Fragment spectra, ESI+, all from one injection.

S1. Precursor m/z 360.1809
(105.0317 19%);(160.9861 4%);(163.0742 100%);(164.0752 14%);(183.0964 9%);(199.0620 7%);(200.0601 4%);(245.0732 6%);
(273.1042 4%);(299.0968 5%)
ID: Tentative composition C20H26NO5+. It comes off at 86 s.

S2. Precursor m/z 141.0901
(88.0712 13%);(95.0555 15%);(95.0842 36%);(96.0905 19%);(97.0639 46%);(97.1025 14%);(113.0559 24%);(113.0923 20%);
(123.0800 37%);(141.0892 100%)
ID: Neutral losses: H2O to 123.0800, CH2O2 to 95.0842. Composition C8H13O2+; not identified further. A better scan would help confirm this. It comes off at 108 s.

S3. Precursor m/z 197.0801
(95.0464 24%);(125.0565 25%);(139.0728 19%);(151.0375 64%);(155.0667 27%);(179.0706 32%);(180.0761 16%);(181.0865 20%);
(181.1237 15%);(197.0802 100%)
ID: Neutral losses: C2H6O to 151.0375. Composition C10H13O4+; not identified further. A better scan would help confirm this. It comes off at 130 s.

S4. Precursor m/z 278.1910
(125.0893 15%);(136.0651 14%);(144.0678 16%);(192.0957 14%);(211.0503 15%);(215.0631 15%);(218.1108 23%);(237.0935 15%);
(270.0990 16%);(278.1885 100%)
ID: Tentative composition C20H24N+. A better scan would help confirm this. Some main peaks are unassigned, so the spectrum may be mixed. It comes off at 97 s.

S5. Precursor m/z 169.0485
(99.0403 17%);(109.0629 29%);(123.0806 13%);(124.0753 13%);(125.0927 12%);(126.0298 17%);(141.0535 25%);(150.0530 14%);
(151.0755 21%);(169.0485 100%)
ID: Neutral losses: CO to 141.0535. Composition C8H9O4+; not identified further. A better scan would help confirm this. It comes off at 117 s.

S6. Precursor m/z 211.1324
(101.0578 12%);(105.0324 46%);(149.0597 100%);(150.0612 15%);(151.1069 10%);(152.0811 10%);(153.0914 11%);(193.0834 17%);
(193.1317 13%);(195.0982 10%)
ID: Main product ions: 153.0914 C9H13O2+, 149.0597 C9H9O2+, 105.0324 C7H5O+. Tentative composition C12H19O3+. It comes off at 132 s.

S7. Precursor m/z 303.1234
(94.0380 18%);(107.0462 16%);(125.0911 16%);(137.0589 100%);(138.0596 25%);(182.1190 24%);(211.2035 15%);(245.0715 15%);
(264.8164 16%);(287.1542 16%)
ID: Tentative composition C17H19O5+. Some main peaks are unassigned, so the spectrum may be mixed. It comes off at 109 s.

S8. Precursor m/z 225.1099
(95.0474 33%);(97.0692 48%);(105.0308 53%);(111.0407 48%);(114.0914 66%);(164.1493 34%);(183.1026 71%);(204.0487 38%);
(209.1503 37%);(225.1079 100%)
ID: By mass alone: 114.0914 C6H12NO+. No formula scored well. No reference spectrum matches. It comes off at 78 s.

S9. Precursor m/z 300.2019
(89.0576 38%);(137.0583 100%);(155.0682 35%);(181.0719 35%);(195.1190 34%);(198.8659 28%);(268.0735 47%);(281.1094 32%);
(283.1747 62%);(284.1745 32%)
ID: Neutral losses: NH3 to 283.1747. Composition C12H30NO7+; not identified further. A better scan would help confirm this. Some main peaks are unassigned, so the spectrum may be mixed. It comes off at 132 s.

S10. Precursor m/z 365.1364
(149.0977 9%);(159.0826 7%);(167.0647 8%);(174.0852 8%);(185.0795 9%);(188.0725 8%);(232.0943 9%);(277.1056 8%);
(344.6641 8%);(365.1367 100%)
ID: Composition C20H22NaO5+; not identified further. This ion alone may not settle the call. It comes off at 114 s.

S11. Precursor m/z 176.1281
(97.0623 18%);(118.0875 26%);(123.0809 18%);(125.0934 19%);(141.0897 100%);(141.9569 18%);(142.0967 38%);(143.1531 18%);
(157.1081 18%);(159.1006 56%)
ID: Neutral losses: NH3 to 159.1006, H2O + NH3 to 141.0897. Main product ions: 159.1006 C8H15O3+, 141.0897 C8H13O2+, 123.0809 C8H11O+. Composition C8H18NO3+; not identified further. It comes off at 77 s.

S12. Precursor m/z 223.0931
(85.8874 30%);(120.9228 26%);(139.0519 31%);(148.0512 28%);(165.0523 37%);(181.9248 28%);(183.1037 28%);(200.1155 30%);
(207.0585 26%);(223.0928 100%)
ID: Tentative composition C10H16NaO4+. A better scan would help confirm this. Some main peaks are unassigned, so the spectrum may be mixed. It comes off at 102 s.

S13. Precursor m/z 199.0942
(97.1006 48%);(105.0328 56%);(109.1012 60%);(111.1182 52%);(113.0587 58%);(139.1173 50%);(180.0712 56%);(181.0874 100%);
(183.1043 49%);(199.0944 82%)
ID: By mass alone: 97.1006 C7H13+. No formula scored well. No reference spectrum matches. It comes off at 93 s.

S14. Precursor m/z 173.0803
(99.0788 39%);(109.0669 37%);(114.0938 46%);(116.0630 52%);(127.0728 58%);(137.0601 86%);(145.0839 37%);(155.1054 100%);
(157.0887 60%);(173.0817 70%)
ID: Neutral losses: CO to 145.0839, C2H2O3 to 99.0788. No formula scored well. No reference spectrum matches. It comes off at 102 s.

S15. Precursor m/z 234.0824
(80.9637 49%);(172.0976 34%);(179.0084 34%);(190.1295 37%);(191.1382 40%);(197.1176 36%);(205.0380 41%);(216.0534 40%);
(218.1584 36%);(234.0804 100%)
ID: No formula scored well. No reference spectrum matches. It comes off at 91 s.

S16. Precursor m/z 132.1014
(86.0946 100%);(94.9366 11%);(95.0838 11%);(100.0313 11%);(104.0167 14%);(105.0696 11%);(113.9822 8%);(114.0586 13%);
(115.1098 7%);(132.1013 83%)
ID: Neutral losses: CH2O2 to 86.0946. Composition C6H14NO2+; not identified further. A better scan would help confirm this. It comes off at 125 s.

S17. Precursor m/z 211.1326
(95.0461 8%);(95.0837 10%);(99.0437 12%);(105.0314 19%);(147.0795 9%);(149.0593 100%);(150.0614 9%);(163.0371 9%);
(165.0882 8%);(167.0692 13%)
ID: Main product ions: 167.0692 C9H11O3+, 149.0593 C9H9O2+, 147.0795 C10H11O+, 99.0437 C5H7O2+. Tentative composition C12H19O3+. It comes off at 133 s.
Possible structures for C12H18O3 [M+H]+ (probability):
- para-Anisaldehyde diethyl acetal, CCOC(OCC)c1ccc(OC)cc1, p=11%
- not listed, p=89%

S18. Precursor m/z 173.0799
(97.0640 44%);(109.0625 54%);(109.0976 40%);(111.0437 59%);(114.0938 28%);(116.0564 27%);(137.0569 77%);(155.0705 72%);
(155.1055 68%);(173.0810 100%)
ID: Neutral losses: 2 H2O to 137.0569, CH2O2 + H2O to 109.0625. Tentative composition C8H13O4+. A better scan would help confirm this. Some main peaks are unassigned, so the spectrum may be mixed. It comes off at 108 s.

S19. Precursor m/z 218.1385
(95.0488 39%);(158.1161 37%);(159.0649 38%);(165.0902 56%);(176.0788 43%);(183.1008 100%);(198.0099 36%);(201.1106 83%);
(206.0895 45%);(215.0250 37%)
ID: Neutral losses: NH3 to 201.1106, H2O + NH3 to 183.1008, C3H9N to 159.0649, C2H4O2 to 158.1161. Assigned ions: 201.1106 C10H17O4+, 183.1008 C10H15O3+, 165.0902 C10H13O2+, 159.0649 C7H11O4+, 158.1161 C8H16NO2+, 95.0488 C6H7O+. Composition C10H20NO4+; not identified further. Some main peaks are unassigned, so the spectrum may be mixed. It comes off at 74 s.

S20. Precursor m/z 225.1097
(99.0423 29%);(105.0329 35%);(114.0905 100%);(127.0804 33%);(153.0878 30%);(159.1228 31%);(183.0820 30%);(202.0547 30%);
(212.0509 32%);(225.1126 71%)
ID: By mass alone: 159.1228 C6H15N4O+. No formula scored well. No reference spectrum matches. It comes off at 82 s.

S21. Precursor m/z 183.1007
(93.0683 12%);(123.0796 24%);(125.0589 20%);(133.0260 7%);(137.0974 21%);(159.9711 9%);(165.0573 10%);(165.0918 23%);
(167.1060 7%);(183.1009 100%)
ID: Neutral losses: C2H4O2 to 123.0796. Assigned ions: 125.0589 C7H9O2+, 123.0796 C8H11O+. Tentative composition C10H15O3+. It comes off at 113 s.

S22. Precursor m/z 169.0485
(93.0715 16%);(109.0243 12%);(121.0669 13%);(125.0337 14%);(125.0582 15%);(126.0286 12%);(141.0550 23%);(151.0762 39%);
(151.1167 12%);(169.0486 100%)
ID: Neutral losses: CO2 to 125.0582. Composition C8H9O4+; not identified further. A better scan would help confirm this. It comes off at 111 s.

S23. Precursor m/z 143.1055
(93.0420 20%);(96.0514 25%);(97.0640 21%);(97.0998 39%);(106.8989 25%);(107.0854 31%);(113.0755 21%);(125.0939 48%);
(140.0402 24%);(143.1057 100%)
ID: Neutral losses: H2O to 125.0939, CH2O2 to 97.0998, C2H6O to 97.0640. By mass alone: 97.0998 C7H13+. No formula scored well. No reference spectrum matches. It comes off at 119 s.

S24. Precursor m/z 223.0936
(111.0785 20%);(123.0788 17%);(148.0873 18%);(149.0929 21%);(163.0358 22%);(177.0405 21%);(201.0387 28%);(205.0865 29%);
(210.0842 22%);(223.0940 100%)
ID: Neutral losses: C2H2O3 to 149.0929. Tentative composition C10H16NaO4+. A better scan would help confirm this. It comes off at 105 s.

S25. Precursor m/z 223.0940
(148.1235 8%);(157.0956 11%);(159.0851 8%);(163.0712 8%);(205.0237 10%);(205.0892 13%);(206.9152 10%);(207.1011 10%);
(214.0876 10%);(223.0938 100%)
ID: Neutral losses: C2H4O2 to 163.0712. Tentative composition C10H16NaO4+. A better scan would help confirm this. It comes off at 114 s.

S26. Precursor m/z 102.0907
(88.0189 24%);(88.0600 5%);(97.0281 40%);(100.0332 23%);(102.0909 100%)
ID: Tentative composition C5H12NO+. A better scan would help confirm this. It comes off at 71 s.

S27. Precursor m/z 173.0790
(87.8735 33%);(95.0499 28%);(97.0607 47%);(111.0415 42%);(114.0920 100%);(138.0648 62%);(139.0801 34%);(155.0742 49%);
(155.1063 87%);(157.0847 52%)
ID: No formula scored well. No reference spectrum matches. It comes off at 97 s.

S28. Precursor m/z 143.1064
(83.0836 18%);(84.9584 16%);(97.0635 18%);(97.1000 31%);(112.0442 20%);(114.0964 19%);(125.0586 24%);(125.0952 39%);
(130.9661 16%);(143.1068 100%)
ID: Neutral losses: H2O to 125.0952, CH2O2 to 97.1000, C2H6O to 97.0635, C2H4O2 to 83.0836. Peaks explained: 125.0952 C8H13O+, 97.1000 C7H13+. Ion C8H15O2+, likely [M+H]+ of C8H14O2; structure open. It comes off at 117 s.

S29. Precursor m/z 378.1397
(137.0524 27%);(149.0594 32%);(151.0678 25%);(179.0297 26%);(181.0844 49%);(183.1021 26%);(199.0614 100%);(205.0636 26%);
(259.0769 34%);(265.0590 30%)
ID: Tentative composition C15H24NO10+. A better scan would help confirm this. It comes off at 111 s.

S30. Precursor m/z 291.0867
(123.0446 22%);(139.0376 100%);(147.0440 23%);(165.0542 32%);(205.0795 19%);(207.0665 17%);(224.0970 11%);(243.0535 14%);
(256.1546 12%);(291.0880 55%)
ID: No formula scored well. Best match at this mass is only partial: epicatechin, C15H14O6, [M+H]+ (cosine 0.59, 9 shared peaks). It comes off at 125 s.

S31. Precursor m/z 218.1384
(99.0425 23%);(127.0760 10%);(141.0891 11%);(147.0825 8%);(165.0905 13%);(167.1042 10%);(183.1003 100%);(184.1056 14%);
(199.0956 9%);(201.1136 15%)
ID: Neutral losses: H2O + NH3 to 183.1003. Ion C10H20NO4+, likely [M+NH4]+ of C10H16O4; structure open. A better scan would help confirm this. It comes off at 120 s.
Possible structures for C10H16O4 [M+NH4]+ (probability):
- 6,9-dioxo-decanoic acid, CC(=O)CCC(=O)CCCCC(=O)O, p=16%
- not listed, p=84%

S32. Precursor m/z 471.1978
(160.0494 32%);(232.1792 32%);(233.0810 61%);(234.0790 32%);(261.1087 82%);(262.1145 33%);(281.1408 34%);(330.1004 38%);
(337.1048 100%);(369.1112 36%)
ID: Tentative composition C24H32NaO8+. A better scan would help confirm this. It comes off at 77 s.

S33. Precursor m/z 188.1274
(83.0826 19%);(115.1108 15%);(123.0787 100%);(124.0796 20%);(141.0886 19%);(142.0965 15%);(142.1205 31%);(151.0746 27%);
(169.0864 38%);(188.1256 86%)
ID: Neutral losses: CH2O2 to 142.1205. By mass alone: 142.0965 C6H12N3O+. No formula scored well. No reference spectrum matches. It comes off at 121 s.

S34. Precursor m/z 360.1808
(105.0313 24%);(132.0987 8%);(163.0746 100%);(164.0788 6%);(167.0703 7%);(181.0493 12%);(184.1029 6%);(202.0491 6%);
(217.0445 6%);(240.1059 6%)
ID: Peaks explained: 202.0491 C11H8NO3+, 181.0493 C9H9O4+, 167.0703 C9H11O3+, 163.0746 C10H11O2+. Tentative composition C20H26NO5+. It comes off at 125 s.

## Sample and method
Sample origin: Homo sapiens
Mass spectrometer: maXis
Preparation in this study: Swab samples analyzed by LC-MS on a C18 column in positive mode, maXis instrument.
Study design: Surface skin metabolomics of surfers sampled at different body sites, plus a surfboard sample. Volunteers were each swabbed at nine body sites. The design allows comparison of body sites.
Method: C18 column, positive mode, maXis
Material: skin swab, navel
Project: Surferbiome London
